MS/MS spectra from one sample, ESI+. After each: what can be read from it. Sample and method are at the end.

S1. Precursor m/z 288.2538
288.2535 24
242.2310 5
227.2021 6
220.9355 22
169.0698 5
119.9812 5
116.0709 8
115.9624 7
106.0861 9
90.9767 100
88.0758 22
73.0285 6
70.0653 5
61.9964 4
Ion formula C16H34NO3+; adduct and structure open. A better scan would help confirm this. Much of the strong signal is not assigned to this ion. Retention time: 315 s.

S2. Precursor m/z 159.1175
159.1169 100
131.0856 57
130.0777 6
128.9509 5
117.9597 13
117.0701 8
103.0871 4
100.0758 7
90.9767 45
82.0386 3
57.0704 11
Ion formula C12H15+; adduct and structure open. A better scan would help confirm this. Retention time: 318 s.
Peaks:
159.1169: C12H15+ (precursor)
131.0856: C10H11+ (C2H4 lost)
117.0701: C9H9+ (C3H6 lost)
57.0704: C4H9+ (C8H6 lost)

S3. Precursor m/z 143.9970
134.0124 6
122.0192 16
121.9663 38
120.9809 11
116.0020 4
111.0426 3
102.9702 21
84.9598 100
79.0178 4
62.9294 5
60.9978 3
Reads as inorganic or metal-containing ion. Retention time: 318 s.

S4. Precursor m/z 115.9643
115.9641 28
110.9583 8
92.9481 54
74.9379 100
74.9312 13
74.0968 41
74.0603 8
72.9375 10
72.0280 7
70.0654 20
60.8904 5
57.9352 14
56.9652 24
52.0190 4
Reads as inorganic or metal-containing ion. Retention time: 325 s.

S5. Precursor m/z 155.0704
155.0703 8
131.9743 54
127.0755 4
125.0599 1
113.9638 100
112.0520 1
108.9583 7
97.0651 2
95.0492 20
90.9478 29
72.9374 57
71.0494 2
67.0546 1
Ion formula C8H11O3+; adduct and structure open. Much of the strong signal is not assigned to this ion. Retention time: 326 s.

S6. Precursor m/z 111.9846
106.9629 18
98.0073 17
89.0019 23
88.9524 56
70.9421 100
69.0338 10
Reads as inorganic or metal-containing ion. Retention time: 330 s.

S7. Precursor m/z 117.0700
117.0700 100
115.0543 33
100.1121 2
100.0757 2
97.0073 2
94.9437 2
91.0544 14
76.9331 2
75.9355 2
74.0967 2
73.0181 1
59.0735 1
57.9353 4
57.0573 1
Ion formula C9H9+; adduct and structure open. Retention time: 334 s.

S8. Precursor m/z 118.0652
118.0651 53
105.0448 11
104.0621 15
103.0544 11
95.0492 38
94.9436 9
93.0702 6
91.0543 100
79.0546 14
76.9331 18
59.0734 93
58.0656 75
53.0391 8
Ion formula C8H8N+; adduct and structure open. Retention time: 335 s.

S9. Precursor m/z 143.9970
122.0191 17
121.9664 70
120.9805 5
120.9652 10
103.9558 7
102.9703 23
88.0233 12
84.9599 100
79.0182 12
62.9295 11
Reads as inorganic or metal-containing ion. Retention time: 341 s.

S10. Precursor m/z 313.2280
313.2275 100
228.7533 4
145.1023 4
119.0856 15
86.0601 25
C20H29N2O+; most likely C20H28N2O as [M+H]+. No structure assigned. Retention time: 344 s.
Candidates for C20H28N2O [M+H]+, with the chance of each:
20% CCCC12CN3CC(C)(CN(C1)C3c1ccc(CC)cc1)C2=O
5% CCc1ccc(C2N3CC4(CC)CN2CC(CC)(C3)C4=O)cc1
4% CN1C(=O)CCC2(C)C3CCC4(C)C(C#N)=CCC4C3CCC12
71% something else
Peaks:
313.2275: C20H29N2O+ (precursor)
119.0856: C9H11+ (C11H18N2O lost)
86.0601: C4H8NO+

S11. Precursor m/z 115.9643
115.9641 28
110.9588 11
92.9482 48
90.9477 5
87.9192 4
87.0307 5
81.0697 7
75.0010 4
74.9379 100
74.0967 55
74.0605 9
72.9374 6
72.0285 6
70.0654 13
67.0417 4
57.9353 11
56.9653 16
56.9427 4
Reads as inorganic or metal-containing ion. Retention time: 347 s.

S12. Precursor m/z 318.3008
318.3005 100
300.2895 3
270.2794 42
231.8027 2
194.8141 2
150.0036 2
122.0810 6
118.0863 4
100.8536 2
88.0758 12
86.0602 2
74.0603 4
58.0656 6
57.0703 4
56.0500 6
[M+H]+ of C18H39NO3; a weak lead is N,N-bis(2-hydroxyethyl)tetradecan-1-amine oxide, CCCCCCCCCCCCCC[N+]([O-])(CCO)CCO or something close to it. Likely class: Organonitrogen compounds. Retention time: 347 s.
Candidates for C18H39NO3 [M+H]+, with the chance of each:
68% N,N-bis(2-hydroxyethyl)tetradecan-1-amine oxide, CCCCCCCCCCCCCC[N+]([O-])(CCO)CCO
32% something else
Peaks:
318.3005: C18H40NO3+ (precursor)
300.2895: C18H38NO2+ (H2O lost)
270.2794: C17H36NO+ (CH4O2 lost)
122.0810: C4H12NO3+ (C14H28 lost)
118.0863: C5H12NO2+
88.0758: C4H10NO+
86.0602: C4H8NO+
74.0603: C3H8NO+
58.0656: C3H8N+
57.0703: C4H9+
56.0500: C3H6N+

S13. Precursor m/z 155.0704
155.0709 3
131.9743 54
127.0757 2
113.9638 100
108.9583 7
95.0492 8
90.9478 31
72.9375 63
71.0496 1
Ion formula C8H11O3+; adduct and structure open. Much of the strong signal is not assigned to this ion. Retention time: 348 s.

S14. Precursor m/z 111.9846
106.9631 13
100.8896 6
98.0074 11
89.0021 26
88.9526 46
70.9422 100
Reads as inorganic or metal-containing ion. Retention time: 356 s.

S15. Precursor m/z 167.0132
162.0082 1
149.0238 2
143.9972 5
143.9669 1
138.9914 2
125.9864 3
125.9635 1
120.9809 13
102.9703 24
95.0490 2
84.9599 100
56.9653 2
Reads as inorganic or metal-containing ion. Retention time: 357 s.

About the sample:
Instrument: Q Exactive
Sample: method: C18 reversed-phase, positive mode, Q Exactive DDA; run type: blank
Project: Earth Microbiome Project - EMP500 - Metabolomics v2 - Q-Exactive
